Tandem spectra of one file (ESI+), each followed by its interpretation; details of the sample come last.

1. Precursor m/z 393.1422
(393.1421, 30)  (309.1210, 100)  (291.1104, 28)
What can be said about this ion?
Likely formula C20H22N2O5 ([M+Na]+, ion C20H22N2NaO5+). Likely class: Isoindoles and derivatives. RT = 513 s.
Peak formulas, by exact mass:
291.1104 C16H16N2NaO2+ loss of C4H6O3
309.1210 C16H18N2NaO3+ loss of C4H4O2
393.1421 C20H22N2NaO5+ (precursor)
Ranked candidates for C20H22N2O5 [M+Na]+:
Speradine D, CC(=O)CC(=O)N1C(=O)C2C(Cc3cccc4c3C2(O)C(=O)N4C)C1(C)C: 46%
not listed: 54%

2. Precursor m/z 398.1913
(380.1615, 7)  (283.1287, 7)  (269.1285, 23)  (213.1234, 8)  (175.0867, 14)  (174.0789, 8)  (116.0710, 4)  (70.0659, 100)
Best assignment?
Likely formula C18H27N3O7 ([M+H]+, ion C18H28N3O7+). RT = 513 s.
Peak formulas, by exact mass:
70.0659 C4H8N+
175.0867 C10H11N2O+
213.1234 C10H17N2O3+ loss of C8H11NO4
269.1285 C16H17N2O2+ loss of C2H11NO5
283.1287 C13H19N2O5+ loss of C5H9NO2

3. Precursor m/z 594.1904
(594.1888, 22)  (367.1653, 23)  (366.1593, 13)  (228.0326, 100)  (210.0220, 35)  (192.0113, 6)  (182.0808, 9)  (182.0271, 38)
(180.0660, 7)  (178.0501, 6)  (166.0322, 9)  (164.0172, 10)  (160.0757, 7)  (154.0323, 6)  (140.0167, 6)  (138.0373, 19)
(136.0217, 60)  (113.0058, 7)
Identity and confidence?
Ranked ion formulas (unconfirmed): C30H32N3O8S+ (96% of fragment height). RT = 518 s

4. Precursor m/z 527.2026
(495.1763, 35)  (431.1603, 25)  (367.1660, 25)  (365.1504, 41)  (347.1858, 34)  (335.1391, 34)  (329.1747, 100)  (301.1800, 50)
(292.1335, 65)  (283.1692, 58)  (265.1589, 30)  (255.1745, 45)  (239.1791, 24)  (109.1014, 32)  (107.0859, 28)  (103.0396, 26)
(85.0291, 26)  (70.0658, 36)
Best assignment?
Mass differences fit C6H10O5 to 365.1504. By mass alone: 109.1014 C8H13+, 107.0859 C8H11+, 103.0396 C4H7O3+, 85.0291 C4H5O2+, 70.0658 C4H8N+. Ranked ion formulas (unconfirmed): C27H31N2O9+ (96% of fragment height). RT = 519 s

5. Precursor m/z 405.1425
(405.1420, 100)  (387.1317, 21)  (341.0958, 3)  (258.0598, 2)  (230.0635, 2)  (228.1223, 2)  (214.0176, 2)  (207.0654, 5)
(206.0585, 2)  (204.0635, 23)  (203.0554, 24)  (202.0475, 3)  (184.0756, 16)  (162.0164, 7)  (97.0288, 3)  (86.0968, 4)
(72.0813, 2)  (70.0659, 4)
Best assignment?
By mass alone: 97.0288 C5H5O2+, 86.0968 C5H12N+, 72.0813 C4H10N+, 70.0659 C4H8N+. Ranked ion formulas (unconfirmed): C16H26N2O8P+ (81% of fragment height). RT = 520 s

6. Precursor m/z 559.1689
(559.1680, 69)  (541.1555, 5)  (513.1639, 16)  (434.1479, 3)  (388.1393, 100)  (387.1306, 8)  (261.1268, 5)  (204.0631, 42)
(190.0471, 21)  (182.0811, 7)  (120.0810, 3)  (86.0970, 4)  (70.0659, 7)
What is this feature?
Mass differences fit CH2O2 to 513.1639. By mass alone: 70.0659 C4H8N+. Ranked ion formulas (unconfirmed): C28H28N2NaO9+ (90% of fragment height). RT = 523 s

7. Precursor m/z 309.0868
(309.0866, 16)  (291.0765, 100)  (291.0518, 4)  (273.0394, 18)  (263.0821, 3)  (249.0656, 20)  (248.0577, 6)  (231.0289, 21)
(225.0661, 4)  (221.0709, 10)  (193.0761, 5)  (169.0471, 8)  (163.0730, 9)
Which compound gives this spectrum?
Likely formula C17H12N2O4 ([M+H]+, ion C17H13N2O4+). RT = 525 s.
Peak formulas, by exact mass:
193.0761 C13H9N2+ loss of C4H4O4
221.0709 C14H9N2O+ loss of C3H4O3
249.0656 C15H9N2O2+ loss of C2H4O2
291.0765 C17H11N2O3+ loss of H2O
309.0866 C17H13N2O4+ (precursor)
Ranked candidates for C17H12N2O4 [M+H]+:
Flazin, O=C(O)c1cc2c([nH]c3ccccc32)c(-c2ccc(CO)o2)n1: 43%
Chaetominedione, O=c1[nH]c(=O)c(-c2ccc(CO)o2)c2[nH]c3ccccc3cc1-2: 8%
O=C(O)CN1C(=O)c2ccccc2N2C(=O)c3ccccc3C12: 4%
not listed: 45%

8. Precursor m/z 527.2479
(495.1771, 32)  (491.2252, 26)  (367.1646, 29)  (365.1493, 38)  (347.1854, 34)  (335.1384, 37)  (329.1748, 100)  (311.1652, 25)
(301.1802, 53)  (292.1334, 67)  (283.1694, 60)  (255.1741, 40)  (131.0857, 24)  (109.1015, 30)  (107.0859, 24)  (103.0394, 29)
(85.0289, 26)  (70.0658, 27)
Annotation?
Mass differences fit C6H12O6 to 347.1854. By mass alone: 131.0857 C10H11+, 109.1015 C8H13+, 107.0859 C8H11+, 103.0394 C4H7O3+, 85.0289 C4H5O2+, 70.0658 C4H8N+. RT = 526 s

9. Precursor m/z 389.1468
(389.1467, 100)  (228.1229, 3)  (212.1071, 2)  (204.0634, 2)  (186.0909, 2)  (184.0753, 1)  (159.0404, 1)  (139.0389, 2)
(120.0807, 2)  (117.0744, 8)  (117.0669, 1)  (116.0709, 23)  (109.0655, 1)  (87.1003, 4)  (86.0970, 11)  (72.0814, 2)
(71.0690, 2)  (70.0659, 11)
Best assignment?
Likely formula C21H22N2O4 ([M+Na]+, ion C21H22N2NaO4+). This ion alone may not settle the call. RT = 526 s.
Peak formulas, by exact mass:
70.0659 C4H8N+
72.0814 C4H10N+
86.0970 C5H12N+
109.0655 C7H9O+
116.0709 C5H10NO2+
120.0807 C8H10N+
139.0389 C7H7O3+
159.0404 C5H7N2O4+
184.0753 C12H10NO+
186.0909 C12H12NO+
204.0634 C9H11NNaO3+ loss of C12H11NO
212.1071 C14H14NO+ loss of C7H8NNaO3
228.1229 C11H18NO4+ loss of C10H4NNa
389.1467 C21H22N2NaO4+ (precursor)

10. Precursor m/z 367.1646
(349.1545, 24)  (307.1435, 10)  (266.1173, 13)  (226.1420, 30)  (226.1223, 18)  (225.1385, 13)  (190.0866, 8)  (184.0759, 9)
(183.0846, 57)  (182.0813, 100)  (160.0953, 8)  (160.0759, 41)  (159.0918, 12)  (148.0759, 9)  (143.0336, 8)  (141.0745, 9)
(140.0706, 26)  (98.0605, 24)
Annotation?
Mass differences fit H2O to 349.1545. By mass alone: 159.0918 C10H11N2+, 98.0605 C5H8NO+. Ranked ion formulas (unconfirmed): C13H27N4O6S+ (84% of fragment height). RT = 526 s

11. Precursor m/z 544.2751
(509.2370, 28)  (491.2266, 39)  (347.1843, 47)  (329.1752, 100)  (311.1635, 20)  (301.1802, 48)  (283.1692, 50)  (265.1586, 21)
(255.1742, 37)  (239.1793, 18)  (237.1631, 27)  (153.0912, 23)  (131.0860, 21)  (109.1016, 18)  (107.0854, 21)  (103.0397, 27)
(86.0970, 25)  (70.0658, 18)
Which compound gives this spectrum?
Composition C26H42NO11+; not identified further. RT = 528 s.
Peak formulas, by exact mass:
103.0397 C4H7O3+
107.0854 C8H11+
109.1016 C8H13+
131.0860 C10H11+
153.0912 C9H13O2+
239.1793 C18H23+
255.1742 C18H23O+
265.1586 C19H21O+
283.1692 C19H23O2+
301.1802 C19H25O3+

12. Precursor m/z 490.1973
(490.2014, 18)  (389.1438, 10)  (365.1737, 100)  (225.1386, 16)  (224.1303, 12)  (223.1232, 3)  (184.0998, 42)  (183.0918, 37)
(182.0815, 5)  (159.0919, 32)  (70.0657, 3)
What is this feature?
By mass alone: 159.0919 C10H11N2+. Ranked ion formulas (unconfirmed): C27H28N3O6+ (86% of fragment height). RT = 531 s

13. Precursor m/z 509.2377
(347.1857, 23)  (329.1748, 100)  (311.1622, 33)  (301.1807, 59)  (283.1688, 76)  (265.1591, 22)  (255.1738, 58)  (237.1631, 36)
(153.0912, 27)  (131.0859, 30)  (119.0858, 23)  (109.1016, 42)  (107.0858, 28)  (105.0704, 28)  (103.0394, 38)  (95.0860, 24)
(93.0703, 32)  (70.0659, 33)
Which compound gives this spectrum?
Mass differences fit C6H10O5 to 347.1857, C6H12O6 to 329.1748. By mass alone: 131.0859 C10H11+, 119.0858 C9H11+, 109.1016 C8H13+, 107.0858 C8H11+, 105.0704 C8H9+, 103.0394 C4H7O3+, 95.0860 C7H11+, 93.0703 C7H9+, 70.0659 C4H8N+. RT = 532 s

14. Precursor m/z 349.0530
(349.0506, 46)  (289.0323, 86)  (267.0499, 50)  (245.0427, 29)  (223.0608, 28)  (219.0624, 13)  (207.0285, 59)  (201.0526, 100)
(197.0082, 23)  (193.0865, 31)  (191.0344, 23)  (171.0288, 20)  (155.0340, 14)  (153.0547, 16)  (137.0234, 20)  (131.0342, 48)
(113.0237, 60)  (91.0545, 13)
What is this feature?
Mass differences fit C2H4O2 to 289.0323. By mass alone: 131.0342 C5H7O4+, 113.0237 C5H5O3+, 91.0545 C7H7+. Ranked ion formulas (unconfirmed): C14H14NaO9+ (86% of fragment height). RT = 539 s

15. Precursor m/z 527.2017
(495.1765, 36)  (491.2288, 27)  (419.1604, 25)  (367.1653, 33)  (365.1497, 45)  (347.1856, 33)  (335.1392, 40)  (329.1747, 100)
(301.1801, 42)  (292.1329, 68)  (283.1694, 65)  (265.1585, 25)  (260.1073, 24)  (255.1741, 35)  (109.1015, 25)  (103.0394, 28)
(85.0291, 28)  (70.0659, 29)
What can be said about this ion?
Mass differences fit CH4O to 495.1765, C6H10O5 to 365.1497. By mass alone: 109.1015 C8H13+, 103.0394 C4H7O3+, 85.0291 C4H5O2+, 70.0659 C4H8N+. RT = 543 s

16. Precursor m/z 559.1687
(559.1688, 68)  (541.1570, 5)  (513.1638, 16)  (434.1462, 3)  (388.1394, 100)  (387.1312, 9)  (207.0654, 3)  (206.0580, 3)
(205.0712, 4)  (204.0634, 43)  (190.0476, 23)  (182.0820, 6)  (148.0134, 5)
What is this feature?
Mass differences fit CH2O2 to 513.1638. Ranked ion formulas (unconfirmed): C28H28N2NaO9+ (96% of fragment height). RT = 549 s

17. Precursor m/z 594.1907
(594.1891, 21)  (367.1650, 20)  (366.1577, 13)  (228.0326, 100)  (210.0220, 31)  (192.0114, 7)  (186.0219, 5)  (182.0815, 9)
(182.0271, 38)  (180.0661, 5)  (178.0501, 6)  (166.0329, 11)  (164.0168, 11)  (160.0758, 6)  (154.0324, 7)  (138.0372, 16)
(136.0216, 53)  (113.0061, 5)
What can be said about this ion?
Ranked ion formulas (unconfirmed): C30H32N3O8S+ (100% of fragment height). RT = 551 s

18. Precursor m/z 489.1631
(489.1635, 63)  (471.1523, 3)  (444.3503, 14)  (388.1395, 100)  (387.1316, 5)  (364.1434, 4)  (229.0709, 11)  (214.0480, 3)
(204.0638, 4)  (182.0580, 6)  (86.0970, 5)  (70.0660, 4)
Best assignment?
Likely formula C25H26N2O7 ([M+Na]+, ion C25H26N2NaO7+). RT = 552 s.
Peak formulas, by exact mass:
70.0660 C4H8N+
86.0970 C5H12N+
182.0580 C10H9NNaO+
204.0638 C9H11NNaO3+
229.0709 C10H13O6+
387.1316 C21H20N2NaO4+ loss of C4H6O3
388.1395 C20H22NO7+ loss of C5H4NNa
489.1635 C25H26N2NaO7+ (precursor)

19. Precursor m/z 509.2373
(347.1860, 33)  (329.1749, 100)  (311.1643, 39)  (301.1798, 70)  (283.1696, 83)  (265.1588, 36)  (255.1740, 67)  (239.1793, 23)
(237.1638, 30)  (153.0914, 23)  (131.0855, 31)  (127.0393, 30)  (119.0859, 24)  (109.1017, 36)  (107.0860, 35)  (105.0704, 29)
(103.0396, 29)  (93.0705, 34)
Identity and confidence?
Mass differences fit C6H10O5 to 347.1860, C6H12O6 to 329.1749. By mass alone: 131.0855 C10H11+, 127.0393 C6H7O3+, 119.0859 C9H11+, 109.1017 C8H13+, 107.0860 C8H11+, 105.0704 C8H9+, 103.0396 C4H7O3+, 93.0705 C7H9+. RT = 558 s

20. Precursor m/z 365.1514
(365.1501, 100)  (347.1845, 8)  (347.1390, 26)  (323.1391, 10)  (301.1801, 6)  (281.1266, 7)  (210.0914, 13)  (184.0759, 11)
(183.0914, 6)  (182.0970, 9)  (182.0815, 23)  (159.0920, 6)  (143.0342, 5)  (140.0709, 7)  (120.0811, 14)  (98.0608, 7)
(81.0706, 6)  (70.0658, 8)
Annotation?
By mass alone: 159.0920 C10H11N2+, 140.0709 C7H10NO2+, 120.0811 C8H10N+, 98.0608 C5H8NO+, 81.0706 C6H9+, 70.0658 C4H8N+. RT = 558 s

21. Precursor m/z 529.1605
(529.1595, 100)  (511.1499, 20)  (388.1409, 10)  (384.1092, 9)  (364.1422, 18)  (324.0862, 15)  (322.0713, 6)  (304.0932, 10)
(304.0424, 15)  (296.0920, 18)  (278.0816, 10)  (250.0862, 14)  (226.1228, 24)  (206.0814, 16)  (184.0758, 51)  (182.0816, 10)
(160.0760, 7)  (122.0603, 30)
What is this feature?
Ranked ion formulas (unconfirmed): C29H25N2O8+ (90% of fragment height). The first would be C29H24N2O8 as [M+H]+. Under C29H25N2O8+: fragments: 511.1499 C29H23N2O7+, 384.1092 C20H18NO7+, 322.0713 C18H12NO5+, 296.0920 C17H14NO4+, 278.0816 C17H12NO3+, 250.0862 C16H12NO2+, 226.1228 C15H16NO+, 206.0814 C11H12NO3+, 184.0758 C12H10NO+, 182.0816 C9H12NO3+, 160.0760 C10H10NO+, 122.0603 C7H8NO+. RT = 560 s

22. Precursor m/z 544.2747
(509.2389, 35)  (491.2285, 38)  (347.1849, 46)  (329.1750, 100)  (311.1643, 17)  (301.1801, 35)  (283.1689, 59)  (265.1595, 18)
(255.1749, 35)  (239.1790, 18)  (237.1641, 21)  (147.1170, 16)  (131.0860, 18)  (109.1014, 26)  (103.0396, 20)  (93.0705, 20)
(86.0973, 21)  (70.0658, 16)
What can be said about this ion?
Composition C26H42NO11+; not identified further. RT = 563 s.
Peak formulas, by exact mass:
93.0705 C7H9+
103.0396 C4H7O3+
109.1014 C8H13+
131.0860 C10H11+
147.1170 C11H15+
237.1641 C18H21+
255.1749 C18H23O+
265.1595 C19H21O+
301.1801 C19H25O3+
491.2285 C26H35O9+ loss of 2 H2O + NH3
509.2389 C26H37O10+ loss of H2O + NH3

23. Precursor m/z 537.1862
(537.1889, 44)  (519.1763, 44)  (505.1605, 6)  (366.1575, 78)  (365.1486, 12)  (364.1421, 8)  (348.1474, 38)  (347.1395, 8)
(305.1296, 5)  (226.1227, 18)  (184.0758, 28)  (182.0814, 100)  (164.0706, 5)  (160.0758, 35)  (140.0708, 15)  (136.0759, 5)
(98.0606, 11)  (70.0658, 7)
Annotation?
Mass differences fit H2O to 519.1763. Ranked ion formulas (unconfirmed): C28H29N2O9+ (98% of fragment height). The first would be C28H28N2O9 as [M+H]+. Under C28H29N2O9+: fragment formulas: 519.1763 C28H27N2O8+, 505.1605 C27H25N2O8+, 347.1395 C21H19N2O3+, 305.1296 C19H17N2O2+, 226.1227 C15H16NO+, 184.0758 C12H10NO+, 182.0814 C9H12NO3+, 164.0706 C9H10NO2+, 160.0758 C10H10NO+, 140.0708 C7H10NO2+, 136.0759 C8H10NO+, 98.0606 C5H8NO+, 70.0658 C4H8N+. RT = 564 s

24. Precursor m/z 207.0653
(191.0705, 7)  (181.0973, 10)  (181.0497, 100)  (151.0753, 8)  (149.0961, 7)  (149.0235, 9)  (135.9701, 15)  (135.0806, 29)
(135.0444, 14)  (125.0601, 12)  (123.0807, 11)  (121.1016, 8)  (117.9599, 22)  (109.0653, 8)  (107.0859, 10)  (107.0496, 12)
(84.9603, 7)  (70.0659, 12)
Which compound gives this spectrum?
By mass alone: 135.0806 C9H11O+, 125.0601 C7H9O2+, 109.0653 C7H9O+, 107.0496 C7H7O+, 70.0659 C4H8N+. RT = 564 s

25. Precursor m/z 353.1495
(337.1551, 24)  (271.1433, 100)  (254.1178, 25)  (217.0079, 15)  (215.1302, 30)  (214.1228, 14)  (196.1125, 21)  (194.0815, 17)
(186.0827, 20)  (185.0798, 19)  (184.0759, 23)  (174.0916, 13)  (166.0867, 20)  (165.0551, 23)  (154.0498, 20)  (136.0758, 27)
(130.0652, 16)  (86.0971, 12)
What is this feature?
Likely formula C20H20N2O4 ([M+H]+, ion C20H21N2O4+). RT = 568 s.
Peak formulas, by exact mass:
86.0971 C5H12N+
130.0652 C9H8N+
136.0758 C8H10NO+
154.0498 C7H8NO3+ loss of C13H13NO
165.0551 C9H9O3+ loss of C11H12N2O
166.0867 C9H12NO2+ loss of C11H9NO2
174.0916 C11H12NO+ loss of C9H9NO3
184.0759 C12H10NO+ loss of C8H11NO3
194.0815 C10H12NO3+ loss of C10H9NO
196.1125 C14H14N+ loss of C6H7NO4
214.1228 C14H16NO+ loss of C6H5NO3
215.1302 C14H17NO+•
254.1178 C16H16NO2+ loss of C4H5NO2

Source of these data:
Acquired on: Q Exactive
Run type: blank
Title: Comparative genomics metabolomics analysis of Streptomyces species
Tags: Clavulanic acid, Streptomyces, Microbial metabolomics
Accession: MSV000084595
